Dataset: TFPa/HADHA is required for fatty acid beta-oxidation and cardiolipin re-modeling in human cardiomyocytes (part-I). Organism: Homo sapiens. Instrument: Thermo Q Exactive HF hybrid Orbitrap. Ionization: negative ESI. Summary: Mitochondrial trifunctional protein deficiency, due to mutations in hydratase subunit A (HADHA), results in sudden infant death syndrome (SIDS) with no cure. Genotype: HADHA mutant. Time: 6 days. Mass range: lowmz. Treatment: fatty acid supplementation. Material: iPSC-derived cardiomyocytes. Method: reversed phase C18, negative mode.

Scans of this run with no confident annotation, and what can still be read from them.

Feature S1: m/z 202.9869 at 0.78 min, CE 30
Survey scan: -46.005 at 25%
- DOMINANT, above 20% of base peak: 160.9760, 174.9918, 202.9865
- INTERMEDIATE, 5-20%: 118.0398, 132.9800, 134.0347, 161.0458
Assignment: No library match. Candidate ion formulas, none certain: C6H4ClN2O4-, score 0.42. Losses from the precursor: CO to 174.9918, C2H2O to 160.9760.

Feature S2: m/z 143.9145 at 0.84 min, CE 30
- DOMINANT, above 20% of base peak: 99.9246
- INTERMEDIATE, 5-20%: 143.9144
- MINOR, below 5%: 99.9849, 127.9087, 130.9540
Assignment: Likely inorganic or metal-containing ion. Estimated probability 0.65. The spectrum may be mixed.

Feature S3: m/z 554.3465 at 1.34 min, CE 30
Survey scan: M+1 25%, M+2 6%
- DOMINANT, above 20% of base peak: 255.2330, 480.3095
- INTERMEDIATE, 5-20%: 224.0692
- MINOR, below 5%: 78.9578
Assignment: Probably LPC 16:0, C24H50NO7P, as [M+CH3COO]-. Estimated probability 0.75.
Assigned peaks: 224.0692 C7H15NO5P-; 255.2330 C16H31O2-; 480.3095 C23H47NO7P- loss of C3H6O2

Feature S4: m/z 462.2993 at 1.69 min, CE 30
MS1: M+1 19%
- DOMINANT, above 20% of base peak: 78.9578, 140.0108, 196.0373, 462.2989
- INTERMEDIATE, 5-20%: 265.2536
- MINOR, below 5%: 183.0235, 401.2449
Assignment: The ion is C23H45NO6P-.

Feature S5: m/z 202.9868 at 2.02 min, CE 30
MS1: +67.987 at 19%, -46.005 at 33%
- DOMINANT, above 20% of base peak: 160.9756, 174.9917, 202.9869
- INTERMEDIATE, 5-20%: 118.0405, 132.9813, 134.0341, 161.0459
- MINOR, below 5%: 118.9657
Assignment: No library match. Candidate ion formulas, none certain: C6H4ClN2O4-, score 0.36. Losses from the precursor: CO to 174.9917, C2H2O to 160.9756.

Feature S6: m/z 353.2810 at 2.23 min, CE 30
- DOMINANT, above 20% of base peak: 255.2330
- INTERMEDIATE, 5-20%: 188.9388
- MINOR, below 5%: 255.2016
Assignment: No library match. Candidate ion formulas, none certain: C20H37N2O3-, score 0.40.

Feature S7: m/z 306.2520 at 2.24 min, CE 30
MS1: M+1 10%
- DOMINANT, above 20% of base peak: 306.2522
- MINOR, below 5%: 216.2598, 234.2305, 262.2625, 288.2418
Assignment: The ion is C20H33O2-. What was isolated is the M+1 isotope of that ion.

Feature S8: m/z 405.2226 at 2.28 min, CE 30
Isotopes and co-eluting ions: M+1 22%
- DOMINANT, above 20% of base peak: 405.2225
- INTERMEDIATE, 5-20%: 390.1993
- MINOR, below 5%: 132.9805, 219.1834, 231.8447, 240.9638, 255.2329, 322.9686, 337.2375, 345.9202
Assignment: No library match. Candidate ion formulas, none certain: C22H33N2O3S-, score 0.34.
